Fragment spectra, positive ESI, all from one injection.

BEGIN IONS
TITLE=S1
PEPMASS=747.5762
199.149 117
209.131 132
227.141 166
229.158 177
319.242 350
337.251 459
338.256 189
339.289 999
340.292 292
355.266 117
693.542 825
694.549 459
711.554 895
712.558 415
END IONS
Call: C45H79O8+; most likely C45H78O8 as [M+H]+. No structure assigned. Class: Steroids and steroid derivatives. (p = 0.79). Eluted at 706 s.
Peak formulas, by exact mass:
- 711.554 C45H75O6+ loss of 2 H2O
- 694.549 C45H74O5+•
- 693.542 C45H73O5+ loss of 3 H2O
- 339.289 C21H39O3+
- 337.251 C24H33O+
- 319.242 C24H31+
- 229.158 C16H21O+
- 209.131 C16H17+
- 199.149 C15H19+
Chance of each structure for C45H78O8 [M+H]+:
- 0.12 CCCCCCCCC=CCCCCCCCC(=O)OC(CO)COC(=O)CCC(C)C1CCC2C3C(O)CC4CC(O)CCC4(C)C3CC(O)C12C (in silico)
- 0.08 CCCCCCCCC=CCCCCCCCC(=O)OCC(CO)OC(=O)CCC(C)C1CCC2C3C(O)CC4CC(O)CCC4(C)C3CC(O)C12C (in silico)
- 0.80 other

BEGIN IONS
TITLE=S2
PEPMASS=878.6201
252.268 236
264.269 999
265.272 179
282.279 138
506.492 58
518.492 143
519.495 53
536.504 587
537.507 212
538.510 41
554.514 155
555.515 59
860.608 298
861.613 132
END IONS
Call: Tentatively the lipid Hex2Cer 34:1;O3 (C46H87NO14, [M+H]+). (p = 0.89). Eluted at 683 s.
Peak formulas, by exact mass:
- 860.608 C46H86NO13+ loss of H2O
- 554.514 C34H68NO4+
- 536.504 C34H66NO3+
- 518.492 C34H64NO2+
- 506.492 C33H64NO2+
- 282.279 C18H36NO+
- 264.269 C18H34N+
- 252.268 C17H34N+

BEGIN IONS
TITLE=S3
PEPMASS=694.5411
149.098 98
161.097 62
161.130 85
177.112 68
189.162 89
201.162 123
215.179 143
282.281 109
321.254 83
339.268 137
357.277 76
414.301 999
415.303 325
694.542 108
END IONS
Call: Ion formula probably C44H72NO5+. This scan alone may not settle the call. (p = 0.75). Eluted at 713 s.
Peak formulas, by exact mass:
- 694.542 precursor
- 414.301 C26H40NO3+
- 357.277 C24H37O2+
- 339.268 C24H35O+
- 282.281 C18H36NO+
- 215.179 C16H23+
- 201.162 C15H21+
- 189.162 C14H21+
- 161.097 C11H13O+

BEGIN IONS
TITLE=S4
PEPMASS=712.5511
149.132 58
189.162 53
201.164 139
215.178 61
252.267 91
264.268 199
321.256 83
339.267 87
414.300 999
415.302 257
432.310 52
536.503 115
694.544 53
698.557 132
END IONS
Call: Tentatively CCCCCC=CCC=CCCCCCCCC(=O)OC1CCC2(C)C(CCC3C2CC(O)C2(C)C(C(C)CCC(=O)NCC(=O)O)CCC32)C1 or a related isomer (C44H73NO6, [M+H]+). (p = 0.52). Eluted at 713 s.
Peak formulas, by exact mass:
- 694.544 C44H72NO5+ loss of H2O
- 536.503 C34H66NO3+
- 432.310 C26H42NO4+
- 414.300 C26H40NO3+
- 339.267 C24H35O+
- 321.256 C24H33+
- 264.268 C18H34N+
- 252.267 C17H34N+
- 215.178 C16H23+
- 201.164 C15H21+
- 189.162 C14H21+
- 149.132 C11H17+
Chance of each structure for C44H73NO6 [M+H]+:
- 0.28 CCCCCC=CCC=CCCCCCCCC(=O)OC1CCC2(C)C(CCC3C2CC(O)C2(C)C(C(C)CCC(=O)NCC(=O)O)CCC32)C1
- 0.72 other

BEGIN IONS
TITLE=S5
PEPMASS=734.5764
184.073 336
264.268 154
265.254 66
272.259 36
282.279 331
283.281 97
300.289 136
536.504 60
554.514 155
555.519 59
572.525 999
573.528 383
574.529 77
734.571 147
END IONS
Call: Precursor loses C6H10O5 to 572.525, C6H12O6 to 554.514. No formula scored well. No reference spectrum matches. Eluted at 683 s.

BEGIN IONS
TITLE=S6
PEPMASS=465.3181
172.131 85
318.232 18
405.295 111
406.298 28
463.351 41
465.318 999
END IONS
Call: Ion formula C25H46NaO6+; adduct and structure open. Another ion of the same compound would help confirm this. Eluted at 679 s.

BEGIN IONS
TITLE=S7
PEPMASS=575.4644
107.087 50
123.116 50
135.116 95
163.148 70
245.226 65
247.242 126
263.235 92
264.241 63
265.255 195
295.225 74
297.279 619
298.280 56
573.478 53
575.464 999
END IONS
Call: By mass alone: 163.148 C12H19+, 135.116 C10H15+, 123.116 C9H15+. No formula scored well. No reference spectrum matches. Eluted at 713 s.

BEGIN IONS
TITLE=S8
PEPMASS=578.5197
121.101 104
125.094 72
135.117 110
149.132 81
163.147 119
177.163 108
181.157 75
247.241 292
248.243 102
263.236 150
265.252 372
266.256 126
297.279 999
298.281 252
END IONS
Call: By mass alone: 149.132 C11H17+, 135.117 C10H15+, 121.101 C9H13+. No formula scored well. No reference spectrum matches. Eluted at 685 s.

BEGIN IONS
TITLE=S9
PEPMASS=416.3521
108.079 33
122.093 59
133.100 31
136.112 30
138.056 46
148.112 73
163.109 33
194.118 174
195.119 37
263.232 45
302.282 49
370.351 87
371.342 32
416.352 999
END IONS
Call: Ion formula probably C27H46NO2+. This scan alone may not settle the call. (p = 0.70). Eluted at 684 s.
Peak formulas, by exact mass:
- 416.352 precursor
- 302.282 C21H36N+
- 194.118 C11H16NO2+
- 148.112 C10H14N+
- 136.112 C9H14N+
- 133.100 C10H13+
Chance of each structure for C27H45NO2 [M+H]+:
- 0.11 ethyl 4-(octadec-9-enylamino)benzoate, CCCCCCCCC=CCCCCCCCCNc1ccc(C(=O)OCC)cc1
- 0.89 other

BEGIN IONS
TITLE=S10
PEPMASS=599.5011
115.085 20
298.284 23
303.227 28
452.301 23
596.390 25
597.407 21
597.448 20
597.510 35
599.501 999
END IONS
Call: Ion formula C37H68NaO4+; adduct and structure open. This scan alone may not settle the call. Eluted at 674 s.

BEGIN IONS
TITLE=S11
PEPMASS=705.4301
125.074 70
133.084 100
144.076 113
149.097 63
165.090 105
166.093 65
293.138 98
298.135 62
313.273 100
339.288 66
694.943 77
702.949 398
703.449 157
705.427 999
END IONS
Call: By mass alone: 149.097 C10H13O+, 144.076 C5H10N3O2+. No formula scored well. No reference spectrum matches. Eluted at 698 s.

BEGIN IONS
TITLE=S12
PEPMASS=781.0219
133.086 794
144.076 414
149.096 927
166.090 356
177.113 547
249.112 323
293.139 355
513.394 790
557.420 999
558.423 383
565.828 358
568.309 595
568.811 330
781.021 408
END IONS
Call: By mass alone: 144.076 C5H10N3O2+. No formula scored well. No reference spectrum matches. Eluted at 726 s.

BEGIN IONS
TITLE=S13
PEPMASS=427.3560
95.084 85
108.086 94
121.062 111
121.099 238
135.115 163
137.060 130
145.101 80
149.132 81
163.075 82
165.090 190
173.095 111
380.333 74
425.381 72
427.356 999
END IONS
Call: Ion formula probably C29H47O2+. Eluted at 690 s.

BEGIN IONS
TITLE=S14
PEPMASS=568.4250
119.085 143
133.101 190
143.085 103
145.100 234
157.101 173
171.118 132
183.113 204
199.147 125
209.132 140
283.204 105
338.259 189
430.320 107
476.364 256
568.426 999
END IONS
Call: By mass alone: 157.101 C12H13+, 143.085 C11H11+, 133.101 C10H13+, 119.085 C9H11+. No formula scored well. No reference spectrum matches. Eluted at 665 s.

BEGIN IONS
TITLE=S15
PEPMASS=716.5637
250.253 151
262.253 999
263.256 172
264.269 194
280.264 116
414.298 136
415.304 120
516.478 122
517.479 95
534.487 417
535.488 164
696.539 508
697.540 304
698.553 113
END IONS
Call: Probably HexCer 34:1;O3, C40H77NO9, as [M+H]+. (p = 0.80). Eluted at 684 s.
Peak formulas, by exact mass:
- 698.553 C40H76NO8+ loss of H2O
- 534.487 C34H64NO3+
- 517.479 C31H65O5+
- 415.304 C23H43O6+
- 280.264 C18H34NO+
- 264.269 C18H34N+
- 262.253 C18H32N+
- 250.253 C17H32N+

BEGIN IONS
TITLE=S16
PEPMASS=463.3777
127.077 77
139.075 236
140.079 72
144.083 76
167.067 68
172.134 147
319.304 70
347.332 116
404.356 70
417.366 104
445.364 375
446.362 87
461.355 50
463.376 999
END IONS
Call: Ion formula probably C29H51O4+. This scan alone may not settle the call. Eluted at 683 s.

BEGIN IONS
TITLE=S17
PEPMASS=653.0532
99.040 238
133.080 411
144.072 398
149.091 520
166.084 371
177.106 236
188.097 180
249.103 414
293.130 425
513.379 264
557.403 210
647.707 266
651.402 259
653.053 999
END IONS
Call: By mass alone: 149.091 C5H13N2O3+. No formula scored well. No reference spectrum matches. Eluted at 715 s.

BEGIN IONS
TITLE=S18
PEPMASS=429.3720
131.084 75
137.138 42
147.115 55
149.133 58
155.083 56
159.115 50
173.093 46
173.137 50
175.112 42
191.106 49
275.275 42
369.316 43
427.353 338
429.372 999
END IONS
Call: Ion formula C29H49O2+; adduct and structure open. This scan alone may not settle the call. Eluted at 689 s.

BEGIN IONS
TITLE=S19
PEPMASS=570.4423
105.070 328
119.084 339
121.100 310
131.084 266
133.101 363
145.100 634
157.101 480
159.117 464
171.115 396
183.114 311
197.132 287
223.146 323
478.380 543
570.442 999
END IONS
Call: By mass alone: 159.117 C12H15+, 157.101 C12H13+, 133.101 C10H13+, 105.070 C8H9+. No formula scored well. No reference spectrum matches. Eluted at 703 s.

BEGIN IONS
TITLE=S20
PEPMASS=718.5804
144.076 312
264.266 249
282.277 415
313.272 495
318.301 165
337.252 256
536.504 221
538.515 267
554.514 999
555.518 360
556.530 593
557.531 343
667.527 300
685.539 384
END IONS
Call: Tentatively the lipid HexCer 34:0;O3 (C40H79NO9, [M+H]+). (p = 0.64). Eluted at 701 s.
Peak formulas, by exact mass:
- 557.531 C38H69O2+
- 556.530 C34H70NO4+
- 554.514 C34H68NO4+
- 538.515 C34H68NO3+
- 536.504 C34H66NO3+
- 337.252 C24H33O+
- 318.301 C18H40NO3+
- 313.272 C19H37O3+
- 282.277 C18H36NO+
- 264.266 C18H34N+

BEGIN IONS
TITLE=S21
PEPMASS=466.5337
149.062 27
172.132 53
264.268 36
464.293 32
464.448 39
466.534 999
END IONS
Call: Ion formula probably C32H68N+. Eluted at 711 s.

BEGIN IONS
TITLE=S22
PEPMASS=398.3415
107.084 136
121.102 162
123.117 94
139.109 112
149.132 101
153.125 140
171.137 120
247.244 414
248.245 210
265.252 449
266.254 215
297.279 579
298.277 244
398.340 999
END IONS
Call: Ion formula probably C27H44NO+. This scan alone may not settle the call. Eluted at 708 s.

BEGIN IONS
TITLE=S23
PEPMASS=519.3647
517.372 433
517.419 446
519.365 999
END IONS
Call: Ion formula probably C30H51N2O3S+. This scan alone may not settle the call. Eluted at 677 s.

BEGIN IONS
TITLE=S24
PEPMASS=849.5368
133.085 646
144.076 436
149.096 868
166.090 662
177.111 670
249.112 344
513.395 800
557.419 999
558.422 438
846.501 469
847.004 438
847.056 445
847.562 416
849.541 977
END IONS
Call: By mass alone: 144.076 C5H10N3O2+. No formula scored well. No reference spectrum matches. Eluted at 723 s.

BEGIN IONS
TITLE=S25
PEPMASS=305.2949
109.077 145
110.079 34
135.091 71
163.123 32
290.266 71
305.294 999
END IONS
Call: Ion formula probably C20H37N2+. This scan alone may not settle the call. Eluted at 708 s.

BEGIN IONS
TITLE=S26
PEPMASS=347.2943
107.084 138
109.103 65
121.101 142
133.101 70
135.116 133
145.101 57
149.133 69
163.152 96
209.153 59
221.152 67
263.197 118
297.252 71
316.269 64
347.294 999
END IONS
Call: Tentatively the lipid FA 22:4 methyl ester (C23H38O2, [M+H]+). Eluted at 677 s.

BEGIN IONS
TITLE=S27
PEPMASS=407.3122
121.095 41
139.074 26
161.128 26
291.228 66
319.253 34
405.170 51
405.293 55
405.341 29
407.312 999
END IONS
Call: Ion formula C23H44NaO4+; adduct and structure open. Another ion of the same compound would help confirm this. Eluted at 686 s.

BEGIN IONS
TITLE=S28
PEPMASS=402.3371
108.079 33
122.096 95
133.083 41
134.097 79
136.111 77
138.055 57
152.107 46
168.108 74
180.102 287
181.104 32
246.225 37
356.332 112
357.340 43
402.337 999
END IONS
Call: C26H44NO2+; most likely C26H43NO2 as [M+H]+. No structure assigned. (p = 0.75). Eluted at 669 s.
Peak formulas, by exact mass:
- 402.337 precursor
- 357.340 C25H43N+•
- 356.332 C25H42N+ loss of CH2O2
- 180.102 C10H14NO2+
- 152.107 C9H14NO+
- 138.055 C7H8NO2+
- 136.111 C9H14N+
- 134.097 C9H12N+
- 122.096 C8H12N+

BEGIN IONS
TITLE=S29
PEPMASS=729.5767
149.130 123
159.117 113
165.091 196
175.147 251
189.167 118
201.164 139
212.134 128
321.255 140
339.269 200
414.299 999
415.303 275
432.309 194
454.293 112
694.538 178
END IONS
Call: Ion formula probably C44H77N2O6+. Another ion of the same compound would help confirm this. (p = 0.89). Eluted at 713 s.
Peak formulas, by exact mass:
- 694.538 C44H72NO5+ loss of H2O + NH3
- 432.309 C26H42NO4+
- 414.299 C26H40NO3+
- 339.269 C24H35O+
- 201.164 C15H21+
- 175.147 C13H19+
- 165.091 C10H13O2+
- 159.117 C12H15+

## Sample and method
Organism or sample type: Homo sapiens
MS platform: maXis
Study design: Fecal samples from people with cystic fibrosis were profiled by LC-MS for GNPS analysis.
Material: feces
Clinical group: cystic fibrosis
Project: CF Fecal study
